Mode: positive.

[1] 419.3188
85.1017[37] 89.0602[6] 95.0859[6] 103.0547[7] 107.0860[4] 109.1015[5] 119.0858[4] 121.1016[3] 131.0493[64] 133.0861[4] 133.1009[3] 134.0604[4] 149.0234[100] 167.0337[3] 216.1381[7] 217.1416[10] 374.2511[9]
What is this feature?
Tentatively Diisononyl phthalate, CC(C)CCCCCCOC(=O)c1ccccc1C(=O)OCCCCCCC(C)C or a related isomer (C26H42O4, [M+H]+). This scan alone may not settle the call. Estimated probability 0.60. Eluted at 6.9 min.
Peak assignments: 85.1017: C6H13+; 95.0859: C7H11+; 103.0547: C8H7+; 109.1015: C8H13+; 131.0493: C9H7O+; 149.0234: C8H5O3+
Ranked candidates for C26H42O4 [M+H]+: Diisononyl phthalate, CC(C)CCCCCCOC(=O)c1ccccc1C(=O)OCCCCCCC(C)C 0.40; none of these 0.60

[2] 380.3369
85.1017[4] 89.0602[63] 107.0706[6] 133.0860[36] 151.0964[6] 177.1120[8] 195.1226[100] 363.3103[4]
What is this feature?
Tentatively 3,6,9,12-Tetraoxatetracosan-1-ol, CCCCCCCCCCCCOCCOCCOCCOCCO or a related isomer (C20H42O5, [M+NH4]+). Likely class: Organooxygen compounds. Estimated probability 0.69. Eluted at 6.8 min.
Peak assignments: 85.1017: C6H13+; 107.0706: C4H11O3+; 151.0964: C6H15O4+; 195.1226: C8H19O5+; 363.3103: C20H43O5+
Ranked candidates for C20H42O5 [M+NH4]+: 3,6,9,12-Tetraoxatetracosan-1-ol, CCCCCCCCCCCCOCCOCCOCCOCCO 0.69; 2-[2-[2-(2-dodecan-2-yloxyethoxy)ethoxy]ethoxy]ethanol, CCCCCCCCCCC(C)OCCOCCOCCOCCO 0.09; 2-[2-[2-(2-dodecan-3-yloxyethoxy)ethoxy]ethoxy]ethanol, CCCCCCCCCC(CC)OCCOCCOCCOCCO 0.06; none of these 0.16

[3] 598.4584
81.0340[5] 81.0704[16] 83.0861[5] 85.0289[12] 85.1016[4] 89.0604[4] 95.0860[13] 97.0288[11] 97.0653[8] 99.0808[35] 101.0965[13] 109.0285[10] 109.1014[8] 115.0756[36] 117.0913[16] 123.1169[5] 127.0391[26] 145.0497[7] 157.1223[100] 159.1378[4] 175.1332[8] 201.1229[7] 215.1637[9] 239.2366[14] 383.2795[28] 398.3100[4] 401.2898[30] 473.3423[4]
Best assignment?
Formula candidates: C36H60N3O4+ (93% of fragment height). Fragments with one fitting formula: 123.1169 C9H15+, 109.1014 C8H13+, 101.0965 C6H13O+, 99.0808 C6H11O+, 97.0653 C6H9O+, 97.0288 C5H5O2+, 95.0860 C7H11+, 85.0289 C4H5O2+, 81.0704 C6H9+, 81.0340 C5H5O+. Eluted at 6.6 min.

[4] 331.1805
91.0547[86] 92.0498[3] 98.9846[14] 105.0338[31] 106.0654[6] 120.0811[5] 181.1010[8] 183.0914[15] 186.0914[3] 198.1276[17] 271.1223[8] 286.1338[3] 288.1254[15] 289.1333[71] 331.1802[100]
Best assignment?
Tentative composition C22H23N2O+. Estimated probability 0.61. Eluted at 6.6 min.
Peak assignments: 91.0547: C7H7+; 105.0338: C7H5O+; 106.0654: C7H8N+; 120.0811: C8H10N+; 181.1010: C14H13+; 183.0914: C12H11N2+; 198.1276: C14H16N+; 271.1223: C19H15N2+; 288.1254: C19H16N2O+•; 289.1333: C19H17N2O+; 331.1802: precursor

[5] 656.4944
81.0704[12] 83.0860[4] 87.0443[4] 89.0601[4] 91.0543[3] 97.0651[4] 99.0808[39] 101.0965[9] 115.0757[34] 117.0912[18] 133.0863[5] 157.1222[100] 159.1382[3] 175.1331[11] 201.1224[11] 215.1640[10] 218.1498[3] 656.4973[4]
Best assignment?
Likely formula C33H66O11 ([M+NH4]+, ion C33H70NO11+). Likely class: Organooxygen compounds. Estimated probability 0.86. Eluted at 6.8 min.
Peak assignments: 81.0704: C6H9+; 89.0601: C4H9O2+; 99.0808: C6H11O+; 101.0965: C6H13O+; 115.0757: C6H11O2+; 117.0912: C6H13O2+; 133.0863: C6H13O3+; 157.1222: C9H17O2+; 175.1331: C9H19O3+; 215.1640: C12H23O3+; 656.4973: precursor
Ranked candidates for C33H66O11 [M+NH4]+: C=CCOCC(C)OCC(C)OCC(C)OCC(C)OCC(C)OCC(C)OCC(C)OCC(C)OCC(C)OCC(C)O (in silico) 0.15; C=CCOC(C)COC(C)COC(C)COC(C)COC(C)COC(C)COC(C)COC(C)COC(C)COC(C)CO (in silico) 0.05; none of these 0.80

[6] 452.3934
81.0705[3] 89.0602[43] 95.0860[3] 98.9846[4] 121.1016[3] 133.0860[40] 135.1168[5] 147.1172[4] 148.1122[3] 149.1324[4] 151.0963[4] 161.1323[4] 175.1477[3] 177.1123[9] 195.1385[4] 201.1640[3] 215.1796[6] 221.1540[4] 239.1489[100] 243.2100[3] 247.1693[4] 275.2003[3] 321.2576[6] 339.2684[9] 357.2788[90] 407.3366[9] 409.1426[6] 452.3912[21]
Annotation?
Tentatively CCCCCCCCCCCCCCOCCOCCOCCOCCOCCO or a related isomer (C24H50O6, [M+NH4]+). Likely class: Organooxygen compounds. This scan alone may not settle the call. Estimated probability 0.61. Eluted at 6.8 min.
Peak assignments: 135.1168: C10H15+; 147.1172: C11H15+; 151.0963: C6H15O4+; 195.1385: C12H19O2+; 215.1796: C16H23+; 239.1489: C10H23O6+; 407.3366: C22H47O6+; 452.3912: precursor
Ranked candidates for C24H50O6 [M+NH4]+: CCCCCCCCCCCCCCOCCOCCOCCOCCOCCO 0.61; none of these 0.39

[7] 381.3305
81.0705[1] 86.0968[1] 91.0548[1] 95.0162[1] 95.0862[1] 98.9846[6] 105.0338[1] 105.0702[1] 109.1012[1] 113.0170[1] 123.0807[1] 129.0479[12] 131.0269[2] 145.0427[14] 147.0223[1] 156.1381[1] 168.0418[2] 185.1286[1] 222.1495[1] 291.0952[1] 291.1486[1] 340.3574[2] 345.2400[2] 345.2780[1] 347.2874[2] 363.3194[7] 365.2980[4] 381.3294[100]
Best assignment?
Losses from the precursor: H2O to 363.3194. Fragments with one fitting formula: 105.0702 C8H9+, 95.0862 C7H11+, 91.0548 C7H7+. Eluted at 6.5 min.

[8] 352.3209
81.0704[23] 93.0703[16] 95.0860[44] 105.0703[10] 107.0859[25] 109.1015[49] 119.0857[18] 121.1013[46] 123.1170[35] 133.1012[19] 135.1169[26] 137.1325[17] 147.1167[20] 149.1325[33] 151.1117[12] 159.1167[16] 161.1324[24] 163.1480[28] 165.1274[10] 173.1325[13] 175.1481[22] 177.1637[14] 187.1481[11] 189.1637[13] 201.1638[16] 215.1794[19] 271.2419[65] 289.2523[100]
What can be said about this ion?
Likely formula C22H38O2 ([M+NH4]+, ion C22H42NO2+). Estimated probability 0.81. Eluted at 6.8 min.
Peak assignments: 81.0704: C6H9+; 93.0703: C7H9+; 95.0860: C7H11+; 105.0703: C8H9+; 107.0859: C8H11+; 109.1015: C8H13+; 119.0857: C9H11+; 121.1013: C9H13+; 123.1170: C9H15+; 133.1012: C10H13+; 135.1169: C10H15+; 137.1325: C10H17+; 147.1167: C11H15+; 149.1325: C11H17+; 151.1117: C10H15O+; 159.1167: C12H15+; 161.1324: C12H17+; 163.1480: C12H19+; 165.1274: C11H17O+; 173.1325: C13H17+; 175.1481: C13H19+; 177.1637: C13H21+; 187.1481: C14H19+; 189.1637: C14H21+; 271.2419: C20H31+; 289.2523: C20H33O+

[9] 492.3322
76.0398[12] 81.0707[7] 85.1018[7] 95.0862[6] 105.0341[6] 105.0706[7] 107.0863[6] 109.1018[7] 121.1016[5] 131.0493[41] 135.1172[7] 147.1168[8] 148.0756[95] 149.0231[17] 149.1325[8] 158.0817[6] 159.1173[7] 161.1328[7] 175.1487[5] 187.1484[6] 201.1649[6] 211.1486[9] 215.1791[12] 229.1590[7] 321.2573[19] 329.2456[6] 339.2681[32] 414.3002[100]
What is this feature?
Likely formula C28H45NO6 ([M+H]+, ion C28H46NO6+). Likely class: Steroids and steroid derivatives. Estimated probability 0.81. Eluted at 6.5 min.
Peak assignments: 76.0398: C2H6NO2+; 81.0707: C6H9+; 85.1018: C6H13+; 95.0862: C7H11+; 105.0341: C7H5O+; 105.0706: C8H9+; 107.0863: C8H11+; 109.1018: C8H13+; 121.1016: C9H13+; 131.0493: C9H7O+; 135.1172: C10H15+; 147.1168: C11H15+; 148.0756: C9H10NO+; 149.0231: C8H5O3+; 149.1325: C11H17+; 158.0817: C7H12NO3+; 159.1173: C12H15+; 161.1328: C12H17+; 175.1487: C13H19+; 187.1484: C14H19+; 201.1649: C15H21+; 211.1486: C16H19+; 215.1791: C16H23+; 229.1590: C16H21O+; 329.2456: C22H33O2+; 339.2681: C24H35O+; 414.3002: C26H40NO3+
Ranked candidates for C28H45NO6 [M+H]+: CC(=O)OC1CCC2(C)C(C1)CC(O)C1C2CCC2(C)C(C(C)CCC(=O)NCC(=O)O)CCC12 (in silico) 0.15; CC(CCC(=O)O)C1CCC2C3CCC4CC(NC(=O)CCC(=O)O)CCC4(C)C3CC(O)C12C 0.03; CC(=O)C(=O)CNOC1CCC2(C)C(C1)CC(O)C1C2CCC2(C)C(C(C)CCC(=O)O)CCC12 0.03; none of these 0.79

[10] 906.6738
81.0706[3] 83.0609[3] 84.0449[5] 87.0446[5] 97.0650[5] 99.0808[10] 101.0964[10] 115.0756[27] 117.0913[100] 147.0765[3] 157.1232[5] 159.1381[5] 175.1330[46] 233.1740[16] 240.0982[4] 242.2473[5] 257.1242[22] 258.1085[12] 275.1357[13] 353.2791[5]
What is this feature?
Likely CC(O)COC(C)COC(C)COC(C)COC(C)COC(C)COC(C)COC(C)COC(C)COC(C)COC(C)COC(C)COC(C)COC(C)COC(C)CO (C45H92O16, [M+NH4]+). Likely class: Organooxygen compounds. Estimated probability 0.75. Eluted at 6.8 min.
Peak assignments: 87.0446: C4H7O2+; 97.0650: C6H9O+; 99.0808: C6H11O+; 101.0964: C6H13O+; 115.0756: C6H11O2+; 117.0913: C6H13O2+; 157.1232: C9H17O2+; 159.1381: C9H19O2+; 175.1330: C9H19O3+; 233.1740: C12H25O4+; 242.2473: C15H32NO+; 257.1242: C9H21O8+; 258.1085: C12H18O6+•
Ranked candidates for C45H92O16 [M+NH4]+: CC(O)COC(C)COC(C)COC(C)COC(C)COC(C)COC(C)COC(C)COC(C)COC(C)COC(C)COC(C)COC(C)COC(C)COC(C)CO 0.75; none of these 0.25

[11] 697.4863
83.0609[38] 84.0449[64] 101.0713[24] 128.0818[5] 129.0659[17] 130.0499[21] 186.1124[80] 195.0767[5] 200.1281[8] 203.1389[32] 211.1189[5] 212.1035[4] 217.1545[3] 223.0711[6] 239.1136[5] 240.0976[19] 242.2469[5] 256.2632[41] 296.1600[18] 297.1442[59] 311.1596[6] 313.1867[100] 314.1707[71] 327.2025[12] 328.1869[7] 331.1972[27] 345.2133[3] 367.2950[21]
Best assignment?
Fragments with one fitting formula: 130.0499 C5H8NO3+, 129.0659 C5H9N2O2+, 101.0713 C4H9N2O+, 84.0449 C4H6NO+, 83.0609 C4H7N2+. Eluted at 6.6 min.

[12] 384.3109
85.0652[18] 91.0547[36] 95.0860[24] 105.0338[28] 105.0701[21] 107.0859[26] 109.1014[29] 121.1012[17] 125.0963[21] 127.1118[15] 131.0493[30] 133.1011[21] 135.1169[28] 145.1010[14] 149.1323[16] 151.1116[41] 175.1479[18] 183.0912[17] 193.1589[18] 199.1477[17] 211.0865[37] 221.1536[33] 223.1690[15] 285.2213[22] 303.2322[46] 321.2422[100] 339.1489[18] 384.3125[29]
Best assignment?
Tentative composition C22H42NO4+. Estimated probability 0.63. Eluted at 6.6 min.
Peak assignments: 85.0652: C5H9O+; 91.0547: C7H7+; 95.0860: C7H11+; 105.0338: C7H5O+; 105.0701: C8H9+; 107.0859: C8H11+; 109.1014: C8H13+; 121.1012: C9H13+; 125.0963: C8H13O+; 127.1118: C8H15O+; 131.0493: C9H7O+; 133.1011: C10H13+; 135.1169: C10H15+; 145.1010: C11H13+; 149.1323: C11H17+; 151.1116: C10H15O+; 175.1479: C13H19+; 193.1589: C13H21O+; 199.1477: C15H19+; 223.1690: C14H23O2+; 285.2213: C20H29O+; 303.2322: C20H31O2+; 321.2422: C20H33O3+; 384.3125: precursor

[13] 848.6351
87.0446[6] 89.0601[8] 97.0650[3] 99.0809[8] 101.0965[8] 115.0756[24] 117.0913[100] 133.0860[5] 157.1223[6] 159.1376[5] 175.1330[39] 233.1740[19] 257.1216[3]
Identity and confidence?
Likely CC(O)COC(C)COC(C)COC(C)COC(C)COC(C)COC(C)COC(C)COC(C)COC(C)COC(C)COC(C)COC(C)COC(C)CO (C42H86O15, [M+NH4]+). Likely class: Organooxygen compounds. Estimated probability 0.78. Eluted at 6.7 min.
Peak assignments: 87.0446: C4H7O2+; 89.0601: C4H9O2+ from *COC(C)CO; 99.0809: C6H11O+; 101.0965: C6H13O+; 115.0756: C6H11O2+; 117.0913: C6H13O2+; 133.0860: C6H13O3+; 157.1223: C9H17O2+; 159.1376: C9H19O2+; 175.1330: C9H19O3+; 233.1740: C12H25O4+
Ranked candidates for C42H86O15 [M+NH4]+: CC(O)COC(C)COC(C)COC(C)COC(C)COC(C)COC(C)COC(C)COC(C)COC(C)COC(C)COC(C)COC(C)COC(C)CO 0.78; none of these 0.22

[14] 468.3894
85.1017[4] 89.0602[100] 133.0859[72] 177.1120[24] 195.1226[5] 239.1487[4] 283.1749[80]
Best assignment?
Likely formula C24H50O7 ([M+NH4]+, ion C24H54NO7+). Likely class: Organooxygen compounds. Estimated probability 0.84. Eluted at 6.8 min.
Peak assignments: 195.1226: C8H19O5+; 239.1487: C10H23O6+; 283.1749: C12H27O7+
Ranked candidates for C24H50O7 [M+NH4]+: Hexaethylene glycol monododecyl ether, CCCCCCCCCCCCOCCOCCOCCOCCOCCOCCO 0.38; CCCCCCCCCCC(C)OCCOCCOCCOCCOCCOCCO (in silico) 0.05; none of these 0.57

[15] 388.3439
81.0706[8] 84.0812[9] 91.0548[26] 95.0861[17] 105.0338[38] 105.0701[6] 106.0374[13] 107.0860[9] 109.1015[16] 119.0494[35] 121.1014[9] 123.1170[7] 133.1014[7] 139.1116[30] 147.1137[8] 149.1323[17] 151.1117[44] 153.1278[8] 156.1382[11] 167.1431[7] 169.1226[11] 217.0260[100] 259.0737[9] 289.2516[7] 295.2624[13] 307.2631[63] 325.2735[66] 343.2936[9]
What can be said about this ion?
Fragments with one fitting formula: 153.1278 C10H17O+, 149.1323 C11H17+, 133.1014 C10H13+, 123.1170 C9H15+, 121.1014 C9H13+, 109.1015 C8H13+, 107.0860 C8H11+, 105.0701 C8H9+, 95.0861 C7H11+, 91.0548 C7H7+, 84.0812 C5H10N+, 81.0706 C6H9+. Eluted at 6.6 min.

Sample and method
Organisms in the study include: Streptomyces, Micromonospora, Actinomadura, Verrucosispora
MS platform: Q Exactive
This injection: strain: PTE-031; material: bacterial culture crude extract; method: Q Exactive, C18, positive mode; medium: medium A1; extract: ethyl acetate; time: 7 days
Project: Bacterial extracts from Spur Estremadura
